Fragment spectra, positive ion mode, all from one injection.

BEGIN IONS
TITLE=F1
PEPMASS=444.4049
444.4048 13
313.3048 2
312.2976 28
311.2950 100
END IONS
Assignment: Tentative composition C26H54NO4+. Confidence 0.68. tR 9.4 min.
Chance of each structure for C26H54NO4 [M]+: CCCCCCCCCCCCCCCCCC(=O)OCC[N+](C)(C)CCOCCO (in silico) 11%; none of these 89%
Assigned peaks: 311.2950 C20H39O2+; 444.4048 precursor

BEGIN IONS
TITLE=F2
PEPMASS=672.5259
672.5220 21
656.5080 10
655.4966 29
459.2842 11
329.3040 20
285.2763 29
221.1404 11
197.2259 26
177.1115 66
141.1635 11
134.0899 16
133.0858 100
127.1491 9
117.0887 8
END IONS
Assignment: Tentatively CCCCCCCCCCCCCCOCCOCCOCCOCCOCCOCCOCCOCCOCCOCCO or a related isomer (C34H70O11, [M+NH4]+). Class: Organooxygen compounds. Confidence 0.51. tR 9.5 min.
Chance of each structure for C34H70O11 [M+NH4]+: CCCCCCCCCCCCCCOCCOCCOCCOCCOCCOCCOCCOCCOCCOCCO 51%; none of these 49%
Assigned peaks: 127.1491 C9H19+; 141.1635 C10H21+; 197.2259 C14H29+; 285.2763 C18H37O2+; 329.3040 C20H41O3+; 459.2842 C20H43O11+; 655.4966 C34H71O11+ loss of NH3; 672.5220 precursor

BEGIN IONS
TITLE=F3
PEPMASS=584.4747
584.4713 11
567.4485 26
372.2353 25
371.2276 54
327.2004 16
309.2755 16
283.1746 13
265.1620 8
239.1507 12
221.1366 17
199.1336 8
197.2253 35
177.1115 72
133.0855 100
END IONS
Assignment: Tentatively CCCCCCCCCCCCCCOCCOCCOCCOCCOCCOCCOCCOCCO or a related isomer (C30H62O9, [M+NH4]+). Class: Organooxygen compounds. Confidence 0.50. tR 9.5 min.
Chance of each structure for C30H62O9 [M+NH4]+: CCCCCCCCCCCCCCOCCOCCOCCOCCOCCOCCOCCOCCO 50%; none of these 50%
Assigned peaks: 197.2253 C14H29+; 199.1336 C11H19O3+; 239.1507 C10H23O6+; 265.1620 C12H25O6+; 283.1746 C12H27O7+; 309.2755 C20H37O2+; 327.2004 C14H31O8+; 371.2276 C16H35O9+; 567.4485 C30H63O9+ loss of NH3; 584.4713 precursor

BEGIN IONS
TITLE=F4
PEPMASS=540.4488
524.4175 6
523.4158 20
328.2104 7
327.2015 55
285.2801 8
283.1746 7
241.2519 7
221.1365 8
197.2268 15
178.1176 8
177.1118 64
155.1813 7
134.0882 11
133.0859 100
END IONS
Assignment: Likely formula C28H58O8 ([M+NH4]+, ion C28H62NO8+). Class: Organooxygen compounds. This scan alone may not settle the call. Confidence 0.85. tR 9.6 min.
Chance of each structure for C28H58O8 [M+NH4]+: CCCCCCCCCCCCCCOCCOCCOCCOCCOCCOCCOCCO 36%; none of these 64%
Assigned peaks: 197.2268 C14H29+; 241.2519 C16H33O+; 283.1746 C12H27O7+; 285.2801 C18H37O2+; 327.2015 C14H31O8+; 523.4158 C28H59O8+ loss of NH3

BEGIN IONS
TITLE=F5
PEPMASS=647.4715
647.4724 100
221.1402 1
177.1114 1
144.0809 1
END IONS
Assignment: Likely formula C33H68O10 ([M+Na]+, ion C33H68NaO10+). This scan alone may not settle the call. Confidence 0.72. tR 9.9 min.
Chance of each structure for C33H68O10 [M+Na]+: CCCCCCCCCCCCCCCOCCOCCOCCOCCOCCOCCOCCOCCOCCO 17%; CCCCCCCCCCCCOCC(C)OCC(C)OCC(C)OCCOCCOCCOCCOCCOCCO 7%; CCCCCCCCCCCCCOCCOCCOCCOCCOCCOCCOCCOCCOCCOCC 6%; none of these 70%

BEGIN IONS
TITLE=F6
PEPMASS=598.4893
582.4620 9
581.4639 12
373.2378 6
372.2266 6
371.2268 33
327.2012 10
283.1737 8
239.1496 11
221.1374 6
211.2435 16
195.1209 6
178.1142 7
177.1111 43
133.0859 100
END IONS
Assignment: Tentatively CCCCCCCCCCCCCCCOCCOCCOCCOCCOCCOCCOCCOCCO or a related isomer (C31H64O9, [M+NH4]+). Class: Organooxygen compounds. Confidence 0.51. tR 9.9 min.
Chance of each structure for C31H64O9 [M+NH4]+: CCCCCCCCCCCCCCCOCCOCCOCCOCCOCCOCCOCCOCCO 41%; none of these 59%
Assigned peaks: 195.1209 C8H19O5+; 211.2435 C15H31+; 239.1496 C10H23O6+; 283.1737 C12H27O7+; 327.2012 C14H31O8+; 371.2268 C16H35O9+; 372.2266 C15H34NO9+; 581.4639 C31H65O9+ loss of NH3; 582.4620 C30H64NO9+ loss of CH4

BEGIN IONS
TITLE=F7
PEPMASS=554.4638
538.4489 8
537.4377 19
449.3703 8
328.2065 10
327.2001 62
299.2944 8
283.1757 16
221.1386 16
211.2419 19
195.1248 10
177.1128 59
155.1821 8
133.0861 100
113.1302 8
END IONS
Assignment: Tentatively CCCCCCCCCCCCCCCOCCOCCOCCOCCOCCOCCOCCO or a related isomer (C29H60O8, [M+NH4]+). Class: Organooxygen compounds. Confidence 0.54. tR 10.0 min.
Chance of each structure for C29H60O8 [M+NH4]+: CCCCCCCCCCCCCCCOCCOCCOCCOCCOCCOCCOCCO 54%; none of these 46%
Assigned peaks: 211.2419 C15H31+; 283.1757 C12H27O7+; 299.2944 C19H39O2+; 327.2001 C14H31O8+; 537.4377 C29H61O8+ loss of NH3

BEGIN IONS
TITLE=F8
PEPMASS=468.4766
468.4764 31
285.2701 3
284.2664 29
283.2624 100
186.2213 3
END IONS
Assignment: Likely formula C30H62NO2 ([M]+, ion C30H62NO2+). Class: Fatty Acyls. Confidence 0.83. tR 11.1 min.
Chance of each structure for C30H62NO2 [M]+: CCCCCCCCCCCCCCCC(=O)OCC[N+](C)(C)CCCCCCCCCC (in silico) 12%; tributyl(2-hexadecanoyloxyethyl)azanium, CCCCCCCCCCCCCCCC(=O)OCC[N+](CCCC)(CCCC)CCCC 11%; none of these 77%
Assigned peaks: 283.2624 C18H35O2+; 468.4764 precursor

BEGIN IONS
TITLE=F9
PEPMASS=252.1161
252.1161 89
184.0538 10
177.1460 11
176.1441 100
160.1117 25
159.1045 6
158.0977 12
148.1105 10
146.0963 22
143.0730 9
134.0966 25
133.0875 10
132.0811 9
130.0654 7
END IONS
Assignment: Ranked ion formulas (unconfirmed): C12H18N3OS+ (92% of fragment height); C14H19ClNO+ (92% of fragment height). tR 14.2 min.

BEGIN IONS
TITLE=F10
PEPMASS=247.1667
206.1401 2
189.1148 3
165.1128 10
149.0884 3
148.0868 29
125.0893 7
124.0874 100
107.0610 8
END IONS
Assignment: Tentative composition C12H19N6+. Confidence 0.74. tR 14.3 min.
Assigned peaks: 107.0610 C6H7N2+; 124.0874 C6H10N3+; 148.0868 C8H10N3+ loss of C4H9N3; 165.1128 C8H13N4+ loss of C4H6N2

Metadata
Species named by the depositors: Homo sapiens
Acquired on: maXis
Sample: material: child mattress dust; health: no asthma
Title: Mattress Dust
Tags: asthma
